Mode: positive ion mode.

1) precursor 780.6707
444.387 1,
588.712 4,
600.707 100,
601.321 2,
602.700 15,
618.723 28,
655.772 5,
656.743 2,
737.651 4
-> The ion is C47H90NO7+. This scan alone may not settle the call. Much of the strong signal is not assigned to this ion. It comes off at 1440 s.

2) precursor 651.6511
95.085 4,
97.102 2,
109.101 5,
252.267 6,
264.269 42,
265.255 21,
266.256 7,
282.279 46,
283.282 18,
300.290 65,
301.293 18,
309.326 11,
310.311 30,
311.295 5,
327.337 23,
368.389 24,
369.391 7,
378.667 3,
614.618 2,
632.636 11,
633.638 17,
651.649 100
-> Likely inorganic or metal-containing ion. This scan alone may not settle the call. Estimated probability 0.78. It comes off at 1436 s.

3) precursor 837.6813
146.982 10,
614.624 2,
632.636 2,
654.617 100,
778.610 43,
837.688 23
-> Probably SM 42:1;O2, C47H95N2O6P, as [M+Na]+. Estimated probability 0.83. It comes off at 1463 s.
Assigned peaks: 146.982 = C2H5NaO4P+ | 778.610 = C44H86NNaO6P+ (C3H9N lost) | 837.688 = C47H95N2NaO6P+ (precursor)

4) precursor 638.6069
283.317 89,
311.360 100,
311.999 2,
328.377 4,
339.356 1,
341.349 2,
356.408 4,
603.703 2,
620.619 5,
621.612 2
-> Tentative composition C40H80NO4+. Much of the strong signal is not assigned to this ion. It comes off at 1420 s.

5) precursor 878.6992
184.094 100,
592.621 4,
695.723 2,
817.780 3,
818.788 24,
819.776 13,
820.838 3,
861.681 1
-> Tentative composition C52H97NO7P+. This scan alone may not settle the call. It comes off at 1440 s.

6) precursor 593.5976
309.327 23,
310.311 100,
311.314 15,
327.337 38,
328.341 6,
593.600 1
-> Likely CCCCCCCCCCCCCCCCCC(=O)NCCNC(=O)CCCCCCCCCCCCCCCCC or a close isomer (C38H76N2O2, [M+H]+). Likely class: Fatty Acyls. Estimated probability 0.75. It comes off at 1434 s.
Assigned peaks: 309.327 = C20H41N2+ | 310.311 = C20H40NO+ | 327.337 = C20H43N2O+ | 593.600 = C38H77N2O2+ (precursor)
Structure candidates for C38H76N2O2 [M+H]+, most likely first: CCCCCCCCCCCCCCCCCC(=O)NCCNC(=O)CCCCCCCCCCCCCCCCC: 0.75 | not listed: 0.25

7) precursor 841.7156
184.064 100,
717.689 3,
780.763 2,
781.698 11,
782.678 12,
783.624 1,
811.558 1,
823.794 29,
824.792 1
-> Probably SM 44:2;O2, C49H97N2O6P, as [M+H]+. This scan alone may not settle the call. Estimated probability 0.76. It comes off at 1448 s.
Assigned peaks: 184.064 = C11H8N2O+• | 781.698 = C47H94N2O4P+ (C2H4O2 lost) | 782.678 = C47H93NO5P+ (C2H5NO lost)

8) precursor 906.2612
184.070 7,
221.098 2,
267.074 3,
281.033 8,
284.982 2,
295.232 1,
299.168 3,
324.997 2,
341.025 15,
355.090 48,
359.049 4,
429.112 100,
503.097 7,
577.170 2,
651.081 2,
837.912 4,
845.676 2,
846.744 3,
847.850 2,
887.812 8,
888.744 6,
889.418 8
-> Likely siloxane background ion. This scan alone may not settle the call. Estimated probability 0.93. It comes off at 1450 s.

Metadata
Species: Homo sapiens
Acquired on: LTQ Velos ETD
Study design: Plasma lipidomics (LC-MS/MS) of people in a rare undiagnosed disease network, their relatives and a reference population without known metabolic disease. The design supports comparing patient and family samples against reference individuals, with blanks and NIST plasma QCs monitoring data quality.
Material: blood plasma
Clinical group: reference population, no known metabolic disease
Method: LC-MS/MS lipidomics positive mode
Dataset: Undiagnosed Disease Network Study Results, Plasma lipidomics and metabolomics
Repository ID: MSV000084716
